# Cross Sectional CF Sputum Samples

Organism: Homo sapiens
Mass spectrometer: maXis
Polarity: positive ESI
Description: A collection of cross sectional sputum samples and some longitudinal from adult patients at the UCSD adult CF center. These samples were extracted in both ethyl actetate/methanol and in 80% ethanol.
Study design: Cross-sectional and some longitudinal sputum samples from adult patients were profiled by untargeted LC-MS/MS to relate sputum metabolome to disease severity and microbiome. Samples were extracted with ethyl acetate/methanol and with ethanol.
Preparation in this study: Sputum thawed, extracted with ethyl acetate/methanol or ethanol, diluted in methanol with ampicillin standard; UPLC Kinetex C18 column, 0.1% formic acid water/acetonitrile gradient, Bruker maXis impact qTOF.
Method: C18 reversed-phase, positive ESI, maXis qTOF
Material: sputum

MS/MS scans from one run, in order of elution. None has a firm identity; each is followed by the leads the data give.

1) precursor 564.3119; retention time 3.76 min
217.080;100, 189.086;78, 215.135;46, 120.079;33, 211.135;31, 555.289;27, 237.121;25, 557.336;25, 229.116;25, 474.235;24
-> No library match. No formula scored well.

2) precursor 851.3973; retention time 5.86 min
437.193;100, 438.195;32, 439.205;11, 323.234;9 C21H32NaO+, 133.065;9 C9H9O+, 278.979;8, 185.164;8, 169.023;8, 215.140;8 C13H20NaO+, 326.168;8
-> Ion formula probably C48H60NaO12+. This scan alone may not settle the call.

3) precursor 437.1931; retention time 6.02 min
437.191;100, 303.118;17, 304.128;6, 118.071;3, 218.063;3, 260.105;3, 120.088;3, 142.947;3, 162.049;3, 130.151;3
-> Ion formula probably C24H30NaO6+. This scan alone may not settle the call.

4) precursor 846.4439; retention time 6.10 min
437.192;100 C33H25O+, 415.209;27 C24H31O6+, 119.086;14 C9H11+, 416.210;10, 281.133;9 C22H17+, 438.198;8, 511.117;6, 542.338;6, 412.668;5, 129.054;5 C6H9O3+
-> Ion formula probably C48H64NO12+. This ion alone may not settle the call.

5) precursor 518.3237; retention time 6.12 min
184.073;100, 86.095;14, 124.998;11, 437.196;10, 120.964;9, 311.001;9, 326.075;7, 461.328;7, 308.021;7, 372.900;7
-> C26H49NO7P+; most likely C26H48NO7P as [M+H]+. No structure assigned. Likely class: Glycerophospholipids.

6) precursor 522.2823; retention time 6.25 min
337.273;100 C21H37O3+, 338.279;23, 184.075;13, 96.088;11, 95.086;10 C7H11+, 437.199;9, 93.067;9, 97.104;9, 263.240;9, 173.021;8 C3H10O6P+
-> A weak lead: LPS 18:2, C24H44NO9P, [M+H]+.

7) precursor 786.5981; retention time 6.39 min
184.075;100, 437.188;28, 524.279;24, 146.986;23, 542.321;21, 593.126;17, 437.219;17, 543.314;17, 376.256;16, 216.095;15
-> Ion formula probably C44H85NO8P+.

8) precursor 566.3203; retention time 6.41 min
184.074;100, 146.982;47 C2H5NaO4P+, 507.247;25 C25H41NaO7P+, 124.999;12, 383.261;12, 121.102;12 C9H13+, 125.098;12, 106.084;11, 86.095;11, 438.210;11
-> Ion formula probably C28H50NNaO7P+.

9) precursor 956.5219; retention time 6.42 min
542.320;100 C24H48NO12+, 543.326;30, 483.242;23 C21H39O12+, 566.330;17 C30H48NO9+, 567.315;13 C30H47O10+, 169.031;10, 484.235;9, 353.146;9 C14H25O10+, 520.326;9, 591.331;8
-> Ion formula probably C48H78NO18+.

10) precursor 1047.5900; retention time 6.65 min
339.288;100 C21H39O3+, 524.296;37, 340.292;22, 518.320;20, 496.339;16, 519.322;11, 497.339;11, 525.299;10, 459.249;9, 104.109;8
-> Ion formula probably C48H93N2O18P2+.

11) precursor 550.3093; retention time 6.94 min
184.073;100, 185.076;29, 168.832;14, 140.069;12, 134.998;12, 366.315;12 C19H45NO3P+, 132.985;12, 104.110;12, 127.056;12, 365.299;12
-> Ion formula probably C26H49NO9P+. This scan alone may not settle the call.

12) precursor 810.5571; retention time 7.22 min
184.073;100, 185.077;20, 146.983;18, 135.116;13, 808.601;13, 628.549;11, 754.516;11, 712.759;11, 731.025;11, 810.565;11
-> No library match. No formula scored well. Fragments with one fitting formula: 135.116 C10H15+.

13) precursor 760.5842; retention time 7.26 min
184.072;100, 185.077;15, 760.585;11 C42H83NO8P+ precursor, 146.981;8, 168.065;6 C8H10NO3+, 256.081;6, 430.924;5, 59.926;5, 71.989;5, 492.181;4
-> Probably PC 34:1, C42H82NO8P, as [M+H]+.

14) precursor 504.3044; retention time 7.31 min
461.263;100 C21H43NaO7P+, 341.304;37 C21H41O3+, 443.254;28 C21H41NaO6P+, 195.003;23 C3H9NaO6P+, 462.270;15, 381.300;14, 299.102;9, 414.292;9, 293.279;8 C18H38NaO+, 121.060;8
-> Probably LPE 18:0, C23H48NO7P, as [M+Na]+.

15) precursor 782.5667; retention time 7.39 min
184.072;100, 600.506;15, 146.981;14, 284.056;10, 519.256;10, 86.097;10 C5H12N+, 174.087;9, 546.349;8, 104.105;8, 164.995;8 C4H6O5P+
-> C44H81NO8P+; most likely C44H80NO8P as [M+H]+. No structure assigned.

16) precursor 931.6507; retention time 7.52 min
466.325;100, 467.328;38, 294.314;15 C20H40N+, 448.317;14 C23H47NO5P+, 568.247;11, 98.989;10, 576.850;8, 706.398;8, 466.045;8, 115.073;7
-> Ion formula C46H97N2O12P2+; adduct and structure open. This scan alone may not settle the call.

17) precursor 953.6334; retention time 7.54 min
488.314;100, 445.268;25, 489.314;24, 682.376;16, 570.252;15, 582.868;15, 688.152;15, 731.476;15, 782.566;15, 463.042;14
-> Ion formula probably C46H96N2NaO12P2+. This ion alone may not settle the call.

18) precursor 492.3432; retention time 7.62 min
320.330;100 C22H42N+, 321.329;21, 338.343;20 C22H44NO+, 339.341;19, 84.081;17 C5H10N+, 155.013;16, 474.331;15, 81.068;11, 373.346;11, 180.048;10
-> Probably LPE O-20:2, C25H50NO6P, as [M+H]+.

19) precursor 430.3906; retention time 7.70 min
311.295;100 C20H39O2+, 312.296;39, 85.101;14 C6H13+, 167.144;12 C11H19O+, 272.838;12, 147.119;12, 168.040;12, 135.001;11, 256.826;11, 89.056;11
-> Ion formula probably C25H52NO4+. This scan alone may not settle the call.

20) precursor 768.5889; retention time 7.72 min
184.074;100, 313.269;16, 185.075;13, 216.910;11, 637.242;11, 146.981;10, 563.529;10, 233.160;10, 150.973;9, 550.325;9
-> Ion formula C44H83NO7P+; adduct and structure open.

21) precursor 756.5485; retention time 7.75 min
184.073;100, 146.981;17, 363.295;15, 695.452;15, 551.499;14, 571.468;12 C37H63O4+, 756.540;12, 81.068;11, 613.545;10, 600.512;10 C35H71NO4P+
-> A weak lead: PC 34:3, C42H78NO8P, [M+H]+. This scan alone may not settle the call.

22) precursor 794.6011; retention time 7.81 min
184.072;100, 606.553;26, 135.005;16, 605.545;15, 96.091;12, 339.296;12, 125.003;12, 526.351;11, 737.540;11 C42H76NO7P+•, 340.349;11
-> Ion formula probably C46H85NO7P+.

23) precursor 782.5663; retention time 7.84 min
184.073;100, 401.264;23 C18H42O7P+, 402.266;8, 146.982;7, 782.562;5 C44H81NO8P+ precursor, 339.287;4, 127.825;4, 389.378;4 C27H49O+, 185.079;4, 112.014;4
-> Ion formula probably C44H81NO8P+. This scan alone may not settle the call.

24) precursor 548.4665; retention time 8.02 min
270.279;100 C17H36NO+, 219.173;60 C15H23O+, 548.466;60 C34H62NO4+ precursor, 271.282;23, 184.070;12, 220.177;11, 288.291;10 C17H38NO2+, 221.180;8, 184.038;8, 289.296;8
-> Ion formula probably C34H62NO4+.

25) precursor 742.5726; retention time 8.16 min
184.073;100, 135.002;21, 339.278;15, 605.546;13, 363.206;12 C21H32O3P+, 603.525;11, 134.023;11 C7H4NO2+, 233.033;11, 338.109;10, 358.945;10
-> Ion formula probably C42H81NO7P+.

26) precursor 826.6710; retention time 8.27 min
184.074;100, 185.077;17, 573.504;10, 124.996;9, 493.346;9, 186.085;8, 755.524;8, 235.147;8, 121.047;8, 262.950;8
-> Ion formula probably C48H93NO7P+. This scan alone may not settle the call.

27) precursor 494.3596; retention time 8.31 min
322.345;100 C22H44N+, 323.346;28, 340.359;26 C22H46NO+, 133.084;18, 89.061;18, 142.026;13 C2H9NO4P+, 420.315;12, 307.107;11, 321.711;8, 439.860;8
-> Ion formula probably C25H53NO6P+. Likely class: Glycerophospholipids.

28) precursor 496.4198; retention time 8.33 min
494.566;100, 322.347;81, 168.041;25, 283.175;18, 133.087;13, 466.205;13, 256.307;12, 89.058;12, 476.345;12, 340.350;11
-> Ion formula probably C26H58NO7+. This spectrum alone may not be enough to confirm it.

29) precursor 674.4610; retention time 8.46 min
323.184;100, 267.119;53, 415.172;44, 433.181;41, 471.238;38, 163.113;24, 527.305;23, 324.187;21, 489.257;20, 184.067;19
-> Ion formula probably C39H64NO8+. This ion alone may not settle the call.

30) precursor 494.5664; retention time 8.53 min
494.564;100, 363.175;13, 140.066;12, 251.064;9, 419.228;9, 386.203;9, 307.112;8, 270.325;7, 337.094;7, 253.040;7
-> Ion formula probably C34H72N+.
